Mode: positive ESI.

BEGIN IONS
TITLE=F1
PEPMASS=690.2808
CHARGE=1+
94.066 5 C6H8N+
97.029 28 C5H5O2+
115.039 10 C5H7O3+
135.081 8 C9H11O+
159.029 6 C6H7O5+
161.045 5 C6H9O5+
163.075 48 C10H11O2+
177.039 12 C6H9O6+
181.086 100 C10H13O3+
319.065 5
END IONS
Ion formula probably C27H48NO19+. This ion alone may not settle the call. Eluted at 4.3 min.

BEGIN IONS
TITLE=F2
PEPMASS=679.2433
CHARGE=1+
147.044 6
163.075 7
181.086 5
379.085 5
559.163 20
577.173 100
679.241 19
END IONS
Ion formula probably C32H40NO15+. What was isolated is the M+1 isotope of that ion. Eluted at 4.3 min.

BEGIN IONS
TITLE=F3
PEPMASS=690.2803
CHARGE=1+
97.029 16 C5H5O2+
115.039 7 C5H7O3+
135.081 8 C9H11O+
159.029 4 C6H7O5+
163.075 39 C10H11O2+
177.039 7 C6H9O6+
181.086 100 C10H13O3+
199.096 7 C10H15O4+
END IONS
Ion formula probably C27H48NO19+. This ion alone may not settle the call. Eluted at 4.4 min.

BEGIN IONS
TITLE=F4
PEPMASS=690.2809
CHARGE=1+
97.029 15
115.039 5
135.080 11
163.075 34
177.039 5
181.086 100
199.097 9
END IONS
Fragments with one fitting formula: 97.029 C5H5O2+. Tentative formulas, best first: C40H40N3O8+ (score 0.10, explains 97%). Eluted at 4.4 min.

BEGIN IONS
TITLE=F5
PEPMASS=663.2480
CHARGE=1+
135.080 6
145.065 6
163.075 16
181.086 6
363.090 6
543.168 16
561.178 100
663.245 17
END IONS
C27H44NaO17+; most likely C27H44O17 as [M+Na]+. No structure assigned. Eluted at 4.4 min.

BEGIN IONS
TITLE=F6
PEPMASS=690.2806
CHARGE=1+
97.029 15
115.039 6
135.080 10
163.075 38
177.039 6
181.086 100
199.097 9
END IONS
Fragments with one fitting formula: 115.039 C5H7O3+, 97.029 C5H5O2+. Eluted at 4.4 min.

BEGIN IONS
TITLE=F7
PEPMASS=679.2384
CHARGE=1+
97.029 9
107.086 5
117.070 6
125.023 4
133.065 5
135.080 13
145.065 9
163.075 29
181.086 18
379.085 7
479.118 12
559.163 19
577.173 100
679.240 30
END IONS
Fragments with one fitting formula: 117.070 C9H9+, 97.029 C5H5O2+. Eluted at 4.4 min.

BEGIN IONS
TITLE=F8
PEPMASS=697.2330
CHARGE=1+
69.034 7 C4H5O+
79.055 8 C6H7+
93.070 7 C7H9+
95.050 8 C6H7O+
97.029 28 C5H5O2+
105.070 8 C8H9+
107.086 17 C8H11+
117.070 21 C9H9+
119.086 10 C9H11+
125.024 9 C6H5O3+
133.065 12 C9H9O+
135.081 48 C9H11O+
145.065 28 C10H9O+
147.080 8 C10H11O+
161.045 7 C6H9O5+
161.060 12 C10H9O2+
163.075 100 C10H11O2+
165.091 9 C10H13O2+
179.071 11 C10H11O3+
181.086 71 C10H13O3+
199.096 10
325.144 9 C20H21O4+
343.155 10 C20H23O5+
479.119 16 C22H23O12+
481.134 16 C22H25O12+
497.128 18
595.174 11
697.241 8 C32H41O17+ (precursor)
END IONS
Ion formula probably C32H41O17+. Eluted at 4.4 min.

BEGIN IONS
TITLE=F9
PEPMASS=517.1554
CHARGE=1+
69.034 13 C4H5O+
85.029 11 C4H5O2+
93.070 7 C7H9+
97.029 41 C5H5O2+
105.070 7 C8H9+
107.049 9 C7H7O+
107.086 14 C8H11+
115.039 7 C5H7O3+
117.070 15 C9H9+
121.065 15 C8H9O+
125.024 16 C6H5O3+
133.065 12 C9H9O+
135.080 35 C9H11O+
143.034 10 C6H7O4+
145.065 26 C10H9O+
153.091 9 C9H13O2+
161.045 9 C6H9O5+
161.059 67 C10H9O2+
163.075 81 C10H11O2+
179.070 78 C10H11O3+
181.086 75 C10H13O3+
199.096 12 C10H15O4+
317.084 8
339.107 15
415.121 100
469.133 12
481.132 23
499.144 56
END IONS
Ion formula probably C22H29O14+. Eluted at 4.4 min.

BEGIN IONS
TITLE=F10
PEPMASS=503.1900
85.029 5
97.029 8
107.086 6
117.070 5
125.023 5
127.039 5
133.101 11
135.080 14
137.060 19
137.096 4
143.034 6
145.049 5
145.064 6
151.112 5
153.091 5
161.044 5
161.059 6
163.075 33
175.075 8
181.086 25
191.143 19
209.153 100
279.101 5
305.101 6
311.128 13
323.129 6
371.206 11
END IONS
Fragments with one fitting formula: 133.101 C10H13+, 107.086 C8H11+, 97.029 C5H5O2+, 85.029 C4H5O2+. Eluted at 4.4 min.

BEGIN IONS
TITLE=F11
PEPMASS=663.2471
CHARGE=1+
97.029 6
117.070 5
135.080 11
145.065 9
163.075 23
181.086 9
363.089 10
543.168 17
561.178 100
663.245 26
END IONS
C27H44NaO17+; most likely C27H44O17 as [M+Na]+. No structure assigned. Eluted at 4.4 min.

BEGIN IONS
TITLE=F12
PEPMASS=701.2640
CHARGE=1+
93.070 6 C7H9+
95.049 8 C6H7O+
97.029 12 C5H5O2+
105.070 6 C8H9+
107.086 15 C8H11+
117.070 20 C9H9+
119.086 8 C9H11+
121.065 6 C8H9O+
133.065 12 C9H9O+
135.081 46 C9H11O+
145.065 19 C10H9O+
147.080 8 C10H11O+
153.091 7 C9H13O2+
161.044 5 C6H9O5+
161.060 7 C10H9O2+
163.075 98 C10H11O2+
164.079 6
165.091 12 C10H13O2+
179.070 9
181.086 100 C10H13O3+
182.089 6
197.081 8 C10H13O4+
199.096 12
313.143 5
325.145 10 C20H21O4+
343.153 18
361.164 17
483.150 18 C22H27O12+
END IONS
C32H45O17+; most likely C32H44O17 as [M+H]+. No structure assigned. Eluted at 4.4 min.

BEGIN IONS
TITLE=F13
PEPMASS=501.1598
85.029 5 C4H5O2+
97.029 26 C5H5O2+
107.086 8 C8H11+
115.039 5 C5H7O3+
121.065 7 C8H9O+
125.023 7 C6H5O3+
135.080 15 C9H11O+
143.034 7 C6H7O4+
145.065 17 C10H9O+
153.091 10 C9H13O2+
161.044 9 C6H9O5+
161.060 7 C10H9O2+
163.075 41 C10H11O2+
179.070 7 C10H11O3+
181.086 28 C10H13O3+
259.097 7 C15H15O4+
277.107 4 C15H17O5+
305.102 6
323.112 9
399.126 100
453.139 6
465.138 9
483.149 16
END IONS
The ion is C22H29O13+. Eluted at 4.5 min.

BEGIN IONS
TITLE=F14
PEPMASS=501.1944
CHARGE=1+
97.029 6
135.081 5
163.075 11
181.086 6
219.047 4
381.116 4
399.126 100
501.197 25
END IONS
C21H34NaO12+; most likely C21H34O12 as [M+Na]+. No structure assigned. Eluted at 4.5 min.

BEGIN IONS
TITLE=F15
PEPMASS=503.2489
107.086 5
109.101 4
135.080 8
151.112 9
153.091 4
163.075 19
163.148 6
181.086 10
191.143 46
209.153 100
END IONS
C24H39O11+; most likely C24H38O11 as [M+H]+. No structure assigned. Eluted at 4.5 min.

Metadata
Species: Valeriana officinalis
MS platform: Orbitrap Fusion
Sample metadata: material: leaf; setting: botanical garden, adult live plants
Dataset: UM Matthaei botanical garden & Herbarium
Keywords: Plant peptides
